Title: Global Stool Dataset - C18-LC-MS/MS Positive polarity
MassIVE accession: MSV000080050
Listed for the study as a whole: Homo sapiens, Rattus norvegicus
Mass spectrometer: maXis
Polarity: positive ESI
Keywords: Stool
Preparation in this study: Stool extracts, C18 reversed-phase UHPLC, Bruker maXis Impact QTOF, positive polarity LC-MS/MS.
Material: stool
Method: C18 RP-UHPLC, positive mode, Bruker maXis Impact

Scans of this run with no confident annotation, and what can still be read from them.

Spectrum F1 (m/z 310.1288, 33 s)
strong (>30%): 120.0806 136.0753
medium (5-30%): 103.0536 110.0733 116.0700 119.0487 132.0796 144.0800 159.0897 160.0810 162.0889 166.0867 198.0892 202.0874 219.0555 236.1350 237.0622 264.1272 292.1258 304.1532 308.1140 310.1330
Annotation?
Best ion formula, uncertain: C15H20NO6+. Confidence 0.54.
Peak assignments: 103.0536 C8H7+; 116.0700 C5H10NO2+; 119.0487 C8H7O+; 120.0806 C8H10N+; 132.0796 C9H10N+; 136.0753 C8H10NO+; 144.0800 C10H10N+; 166.0867 C9H12NO2+; 198.0892 C13H12NO+; 202.0874 C12H12NO2+

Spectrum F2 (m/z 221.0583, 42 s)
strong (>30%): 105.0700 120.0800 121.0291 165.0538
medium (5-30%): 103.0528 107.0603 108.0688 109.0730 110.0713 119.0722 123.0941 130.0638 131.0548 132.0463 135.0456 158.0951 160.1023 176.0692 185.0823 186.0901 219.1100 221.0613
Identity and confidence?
C10H10ClN4+; most likely C10H9ClN4 as [M+H]+. No structure assigned. This scan alone may not settle the call. Confidence 0.76.
Peak assignments: 103.0528 C8H7+; 105.0700 C8H9+; 107.0603 C6H7N2+; 120.0800 C8H10N+; 130.0638 C9H8N+ (CH2ClN3 lost); 185.0823 C10H9N4+ (HCl lost)

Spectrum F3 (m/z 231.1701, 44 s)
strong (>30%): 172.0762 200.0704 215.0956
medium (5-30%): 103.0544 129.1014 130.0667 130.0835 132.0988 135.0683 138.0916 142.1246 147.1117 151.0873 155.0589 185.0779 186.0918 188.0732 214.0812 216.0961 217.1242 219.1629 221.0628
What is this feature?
Best ion formula, uncertain: C11H23N2O3+. This scan alone may not settle the call. Much of the strong signal is not assigned to this ion.

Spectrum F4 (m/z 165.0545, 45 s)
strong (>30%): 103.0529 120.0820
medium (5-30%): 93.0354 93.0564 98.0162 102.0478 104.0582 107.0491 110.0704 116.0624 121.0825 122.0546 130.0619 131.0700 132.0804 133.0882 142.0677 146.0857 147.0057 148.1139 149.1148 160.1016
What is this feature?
Formula: undetermined. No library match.

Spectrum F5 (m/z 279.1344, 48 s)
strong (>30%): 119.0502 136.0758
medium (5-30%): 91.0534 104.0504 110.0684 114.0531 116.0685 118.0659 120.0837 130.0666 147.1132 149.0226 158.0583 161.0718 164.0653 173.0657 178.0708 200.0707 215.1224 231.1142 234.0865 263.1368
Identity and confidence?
Best ion formula, uncertain: C14H19N2O4+. Confidence 0.54.
Peak assignments: 91.0534 C7H7+; 104.0504 C7H6N+; 114.0531 C5H8NO2+; 118.0659 C8H8N+; 119.0502 C8H7O+; 136.0758 C8H10NO+; 147.1132 C6H15N2O2+; 149.0226 C8H5O3+; 158.0583 C10H8NO+; 161.0718 C9H9N2O+; 200.0707 C12H10NO2+ (C2H9NO2 lost); 231.1142 C13H15N2O2+ (CH4O2 lost)

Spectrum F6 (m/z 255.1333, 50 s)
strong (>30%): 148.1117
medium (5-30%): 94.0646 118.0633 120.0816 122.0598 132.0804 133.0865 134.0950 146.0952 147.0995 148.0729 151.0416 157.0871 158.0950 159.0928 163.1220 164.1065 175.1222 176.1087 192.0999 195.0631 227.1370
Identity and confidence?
C12H19N2O4+; most likely C12H18N2O4 as [M+H]+. No structure assigned. Confidence 0.86.
Candidates for C12H18N2O4 [M+H]+, with the chance of each: pyrraline, NC(CCCCn1c(C=O)ccc1CO)C(=O)O: 0.30; something else: 0.70
Peak assignments: 94.0646 C6H8N+; 118.0633 C8H8N+; 120.0816 C8H10N+; 122.0598 C7H8NO+; 132.0804 C9H10N+; 133.0865 C6H13O3+; 134.0950 C9H12N+; 146.0952 C10H12N+; 147.0995 C7H15O3+; 148.1117 C10H14N+; 157.0871 C8H13O3+ (C4H6N2O lost); 158.0950 C11H12N+ (CH7NO4 lost); 159.0928 C10H11N2+ (C2H8O4 lost); 163.1220 C10H15N2+ (C2H4O4 lost); 164.1065 C10H14NO+ (C2H5NO3 lost); 175.1222 C11H15N2+ (CH4O4 lost); 192.0999 C11H14NO2+ (CH5NO2 lost); 195.0631 C10H11O4+ (C2H8N2 lost); 227.1370 C11H19N2O3+ (CO lost)

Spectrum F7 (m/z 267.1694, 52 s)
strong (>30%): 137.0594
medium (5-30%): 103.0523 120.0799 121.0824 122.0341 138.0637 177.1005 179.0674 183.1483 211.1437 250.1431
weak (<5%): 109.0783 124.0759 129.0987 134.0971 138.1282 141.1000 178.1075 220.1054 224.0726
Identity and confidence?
C14H23N2O3+; most likely C14H22N2O3 as [M+H]+. No structure assigned. Confidence 0.80.
Peak assignments: 103.0523 C8H7+; 120.0799 C8H10N+; 124.0759 C7H10NO+; 134.0971 C9H12N+; 137.0594 C8H9O2+; 138.1282 C9H16N+; 177.1005 C10H13N2O+ (C4H10O2 lost); 183.1483 C10H19N2O+ (C4H4O2 lost); 211.1437 C11H19N2O2+ (C3H4O lost); 250.1431 C14H20NO3+ (NH3 lost)

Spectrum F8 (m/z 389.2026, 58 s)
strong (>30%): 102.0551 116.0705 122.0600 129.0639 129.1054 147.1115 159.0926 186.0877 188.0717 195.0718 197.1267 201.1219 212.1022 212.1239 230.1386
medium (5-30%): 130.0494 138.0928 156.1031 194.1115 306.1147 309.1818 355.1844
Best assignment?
C16H29N4O7+; most likely C16H28N4O7 as [M+H]+. No structure assigned. This scan alone may not settle the call. Confidence 0.83.
Peak assignments: 102.0551 C4H8NO2+; 116.0705 C5H10NO2+; 122.0600 C7H8NO+; 129.0639 C5H9N2O2+; 130.0494 C5H8NO3+; 147.1115 C6H15N2O2+; 156.1031 C8H14NO2+; 159.0926 C10H11N2+; 186.0877 C7H12N3O3+; 188.0717 C11H10NO2+; 194.1115 C6H16N3O4+; 195.0718 C4H11N4O5+; 197.1267 C10H17N2O2+; 201.1219 C9H17N2O3+; 212.1022 C9H14N3O3+; 212.1239 C6H18N3O5+; 230.1386 C11H20NO4+

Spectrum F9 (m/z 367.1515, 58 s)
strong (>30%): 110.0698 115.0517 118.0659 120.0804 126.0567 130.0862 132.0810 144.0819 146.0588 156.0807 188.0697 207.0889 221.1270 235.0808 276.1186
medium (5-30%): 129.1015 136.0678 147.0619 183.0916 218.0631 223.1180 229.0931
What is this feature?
[M+H]+ of C17H22N2O7; a weak lead is 1-beta-D-Glucopyranosyl-L-tryptophan, NC(Cc1cn(C2OC(CO)C(O)C(O)C2O)c2ccccc12)C(=O)O or something close to it. This scan alone may not settle the call. Confidence 0.51.
Candidates for C17H22N2O7 [M+H]+, with the chance of each: 1-beta-D-Glucopyranosyl-L-tryptophan, NC(Cc1cn(C2OC(CO)C(O)C(O)C2O)c2ccccc12)C(=O)O: 0.38; something else: 0.62
Peak assignments: 118.0659 C8H8N+; 120.0804 C8H10N+; 129.1015 C6H13N2O+; 130.0862 C6H12NO2+; 132.0810 C9H10N+; 144.0819 C10H10N+; 146.0588 C9H8NO+; 156.0807 C11H10N+; 183.0916 C12H11N2+; 188.0697 C11H10NO2+; 218.0631 C8H12NO6+; 221.1270 C12H17N2O2+; 223.1180 C9H19O6+; 235.0808 C9H15O7+

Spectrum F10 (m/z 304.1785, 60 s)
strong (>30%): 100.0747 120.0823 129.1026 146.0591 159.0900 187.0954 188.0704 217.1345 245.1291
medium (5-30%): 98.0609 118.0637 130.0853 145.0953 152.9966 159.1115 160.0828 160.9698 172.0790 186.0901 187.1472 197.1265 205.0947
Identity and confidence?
Best ion formula, uncertain: C14H26NO6+. This scan alone may not settle the call.

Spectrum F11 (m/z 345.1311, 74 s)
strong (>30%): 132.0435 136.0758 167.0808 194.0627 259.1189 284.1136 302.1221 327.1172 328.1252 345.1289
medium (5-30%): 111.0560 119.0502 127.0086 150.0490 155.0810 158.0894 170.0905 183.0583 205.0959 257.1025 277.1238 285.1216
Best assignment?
Fragments with one fitting formula: 111.0560 C5H7N2O+. Formula: undetermined. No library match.

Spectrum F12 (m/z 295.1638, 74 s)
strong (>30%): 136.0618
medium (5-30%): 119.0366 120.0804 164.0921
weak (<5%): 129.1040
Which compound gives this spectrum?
Best ion formula, uncertain: C15H23N2O4+. This scan alone may not settle the call. Confidence 0.71.
Peak assignments: 120.0804 C8H10N+; 164.0921 C6H14NO4+

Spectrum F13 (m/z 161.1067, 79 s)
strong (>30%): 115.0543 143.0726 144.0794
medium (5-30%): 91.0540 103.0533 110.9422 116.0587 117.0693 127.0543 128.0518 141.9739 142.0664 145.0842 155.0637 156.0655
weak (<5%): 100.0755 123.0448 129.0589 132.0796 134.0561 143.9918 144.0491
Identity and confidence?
[M+H]+ of C10H12N2, probably Tryptamine, NCCc1c[nH]c2ccccc12. Confidence 0.81.
Candidates for C10H12N2 [M+H]+, with the chance of each: Tryptamine, NCCc1c[nH]c2ccccc12: 0.81; something else: 0.19
Peak assignments: 91.0540 C7H7+ (C3H6N2 lost); 103.0533 C8H7+ (C2H6N2 lost); 115.0543 C9H7+ (CH6N2 lost); 117.0693 C9H9+ (CH4N2 lost); 132.0796 C9H10N+ (CH3N lost); 144.0794 C10H10N+ (NH3 lost)

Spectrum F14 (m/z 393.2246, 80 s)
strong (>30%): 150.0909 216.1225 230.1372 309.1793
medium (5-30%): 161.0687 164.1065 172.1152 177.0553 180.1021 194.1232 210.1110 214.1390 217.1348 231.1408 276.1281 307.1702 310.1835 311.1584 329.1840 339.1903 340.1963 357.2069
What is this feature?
C17H33N2O8+; most likely C17H32N2O8 as [M+H]+. No structure assigned. Likely class: Carboxylic acids and derivatives. This scan alone may not settle the call. Confidence 0.85.
Peak assignments: 150.0909 C9H12NO+; 164.1065 C10H14NO+; 177.0553 C10H9O3+; 180.1021 C10H14NO2+; 210.1110 C11H16NO3+; 216.1225 C10H18NO4+; 230.1372 C11H20NO4+; 309.1793 C16H25N2O4+ (CH8O4 lost); 311.1584 C15H23N2O5+ (C2H10O3 lost); 339.1903 C17H27N2O5+ (3 H2O lost); 340.1963 C14H30NO8+ (C3H3N lost)

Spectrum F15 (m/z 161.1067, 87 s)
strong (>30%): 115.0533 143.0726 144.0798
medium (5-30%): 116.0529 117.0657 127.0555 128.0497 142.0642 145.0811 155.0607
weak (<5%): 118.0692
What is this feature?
[M+H]+ of C10H12N2, probably Tryptamine, NCCc1c[nH]c2ccccc12. Likely class: Indoles and derivatives. Confidence 0.82.
Candidates for C10H12N2 [M+H]+, with the chance of each: Tryptamine, NCCc1c[nH]c2ccccc12: 0.82; something else: 0.18
Peak assignments: 115.0533 C9H7+ (CH6N2 lost); 144.0798 C10H10N+ (NH3 lost)

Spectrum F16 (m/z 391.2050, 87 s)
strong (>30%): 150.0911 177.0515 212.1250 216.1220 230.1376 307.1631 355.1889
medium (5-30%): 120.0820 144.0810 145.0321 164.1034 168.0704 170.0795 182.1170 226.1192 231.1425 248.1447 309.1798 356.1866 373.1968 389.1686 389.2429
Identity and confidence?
C17H31N2O8+; most likely C17H30N2O8 as [M+H]+. No structure assigned. This scan alone may not settle the call. Confidence 0.75.
Candidates for C17H30N2O8 [M+H]+, with the chance of each: CC(C)CC(NCC(=O)C(O)C(O)C(O)CO)C(=O)N1CCCC1C(=O)O (in silico): 0.13; something else: 0.87
Peak assignments: 120.0820 C8H10N+; 144.0810 C10H10N+; 150.0911 C9H12NO+; 170.0795 C8H12NO3+; 177.0515 C5H9N2O5+; 182.1170 C10H16NO2+; 216.1220 C10H18NO4+; 230.1376 C11H20NO4+; 307.1631 C16H23N2O4+ (CH8O4 lost); 309.1798 C16H25N2O4+ (CH6O4 lost); 355.1889 C17H27N2O6+ (2 H2O lost); 373.1968 C17H29N2O7+ (H2O lost)

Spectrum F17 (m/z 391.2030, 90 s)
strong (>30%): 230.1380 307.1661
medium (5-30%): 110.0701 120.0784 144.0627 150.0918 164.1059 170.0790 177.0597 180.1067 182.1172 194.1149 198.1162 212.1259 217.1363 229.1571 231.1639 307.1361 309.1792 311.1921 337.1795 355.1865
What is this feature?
C17H31N2O8+; most likely C17H30N2O8 as [M+H]+. No structure assigned. This scan alone may not settle the call. Confidence 0.75.
Candidates for C17H30N2O8 [M+H]+, with the chance of each: CC(C)CC(NCC(=O)C(O)C(O)C(O)CO)C(=O)N1CCCC1C(=O)O (in silico): 0.13; something else: 0.87
Peak assignments: 150.0918 C9H12NO+; 164.1059 C10H14NO+; 170.0790 C8H12NO3+; 182.1172 C10H16NO2+; 212.1259 C11H18NO3+; 229.1571 C16H21O+; 230.1380 C11H20NO4+; 307.1361 C13H23O8+ (C4H8N2 lost); 307.1661 C16H23N2O4+ (CH8O4 lost); 309.1792 C16H25N2O4+ (CH6O4 lost); 355.1865 C17H27N2O6+ (2 H2O lost)

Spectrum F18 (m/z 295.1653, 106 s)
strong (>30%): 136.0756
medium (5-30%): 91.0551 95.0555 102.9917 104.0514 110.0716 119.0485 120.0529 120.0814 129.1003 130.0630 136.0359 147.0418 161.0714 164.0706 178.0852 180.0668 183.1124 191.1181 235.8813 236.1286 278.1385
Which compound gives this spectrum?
Best ion formula, uncertain: C15H23N2O4+. Confidence 0.83.
Peak assignments: 91.0551 C7H7+; 119.0485 C8H7O+; 120.0814 C8H10N+; 129.1003 C6H13N2O+; 130.0630 C9H8N+; 136.0756 C8H10NO+; 161.0714 C9H9N2O+; 164.0706 C9H10NO2+; 178.0852 C10H12NO2+; 183.1124 C9H15N2O2+; 191.1181 C11H15N2O+; 236.1286 C13H18NO3+ (C2H5NO lost); 278.1385 C15H20NO4+ (NH3 lost)

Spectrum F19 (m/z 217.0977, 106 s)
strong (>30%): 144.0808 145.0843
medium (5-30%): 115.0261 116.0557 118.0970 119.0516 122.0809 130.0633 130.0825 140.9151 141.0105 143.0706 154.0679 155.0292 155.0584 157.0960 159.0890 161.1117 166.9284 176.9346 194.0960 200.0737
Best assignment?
Best ion formula, uncertain: C12H13N2O2+. Likely class: Indoles and derivatives. Confidence 0.66.
Peak assignments: 130.0633 C9H8N+ (C3H5NO2 lost); 144.0808 C10H10N+ (C2H3NO2 lost); 155.0584 C10H7N2+ (C2H6O2 lost)

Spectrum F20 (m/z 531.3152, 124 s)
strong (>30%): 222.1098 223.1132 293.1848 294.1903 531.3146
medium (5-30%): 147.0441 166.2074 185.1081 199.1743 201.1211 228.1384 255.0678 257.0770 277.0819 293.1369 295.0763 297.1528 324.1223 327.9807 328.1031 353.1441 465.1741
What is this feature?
[M+H]+ of C28H42N4O6; probably Kukoamine A, O=C(CCc1ccc(O)c(O)c1)NCCCNCCCCNCCCNC(=O)CCc1ccc(O)c(O)c1 or a near isomer. This scan alone may not settle the call. Confidence 0.81.
Candidates for C28H42N4O6 [M+H]+, with the chance of each: Kukoamine A, O=C(CCc1ccc(O)c(O)c1)NCCCNCCCCNCCCNC(=O)CCc1ccc(O)c(O)c1: 0.39; Kukoamine B, NCCCN(CCCCNCCCNC(=O)CCc1ccc(O)c(O)c1)C(=O)CCc1ccc(O)c(O)c1: 0.26; COc1ccc(OC)c(C(=O)NCCCNCCCCNCCCNC(=O)c2cc(OC)ccc2OC)c1: 0.05; Kukoamine C, NCCCN(CCCCN(CCCN)C(=O)CCc1ccc(O)c(O)c1)C(=O)CCc1ccc(O)c(O)c1: 0.05; something else: 0.25
Peak assignments: 147.0441 C9H7O2+; 185.1081 C12H13N2+; 201.1211 C9H17N2O3+; 228.1384 C15H18NO+; 257.0770 C10H13N2O6+; 277.0819 C13H13N2O5+; 293.1369 C16H21O5+; 293.1848 C16H25N2O3+; 297.1528 C13H21N4O4+; 353.1441 C15H21N4O6+; 531.3146 C28H43N4O6+ (precursor)

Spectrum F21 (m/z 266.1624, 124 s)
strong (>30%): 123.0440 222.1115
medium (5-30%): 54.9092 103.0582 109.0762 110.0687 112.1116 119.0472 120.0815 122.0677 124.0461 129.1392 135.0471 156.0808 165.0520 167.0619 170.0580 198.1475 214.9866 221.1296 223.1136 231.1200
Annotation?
Fragments with one fitting formula: 156.0808 C11H10N+, 129.1392 C7H17N2+, 112.1116 C7H14N+, 109.0762 C6H9N2+. Formula: undetermined. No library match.

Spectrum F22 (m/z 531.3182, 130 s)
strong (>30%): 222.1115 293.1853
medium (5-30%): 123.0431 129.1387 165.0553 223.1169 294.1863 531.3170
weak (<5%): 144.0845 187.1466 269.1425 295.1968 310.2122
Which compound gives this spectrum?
[M+H]+ of C28H42N4O6; probably Kukoamine A, O=C(CCc1ccc(O)c(O)c1)NCCCNCCCCNCCCNC(=O)CCc1ccc(O)c(O)c1 or a near isomer. This scan alone may not settle the call. Confidence 0.84.
Candidates for C28H42N4O6 [M+H]+, with the chance of each: Kukoamine A, O=C(CCc1ccc(O)c(O)c1)NCCCNCCCCNCCCNC(=O)CCc1ccc(O)c(O)c1: 0.43; Kukoamine B, NCCCN(CCCCNCCCNC(=O)CCc1ccc(O)c(O)c1)C(=O)CCc1ccc(O)c(O)c1: 0.29; COc1ccc(OC)c(C(=O)NCCCNCCCCNCCCNC(=O)c2cc(OC)ccc2OC)c1: 0.06; Kukoamine C, NCCCN(CCCCN(CCCN)C(=O)CCc1ccc(O)c(O)c1)C(=O)CCc1ccc(O)c(O)c1: 0.05; something else: 0.17
Peak assignments: 123.0431 C7H7O2+; 129.1387 C7H17N2+; 165.0553 C9H9O3+; 187.1466 C14H19+; 222.1115 C12H16NO3+; 269.1425 C8H21N4O6+; 293.1853 C16H25N2O3+; 295.1968 C11H27N4O5+; 531.3170 C28H43N4O6+ (precursor)
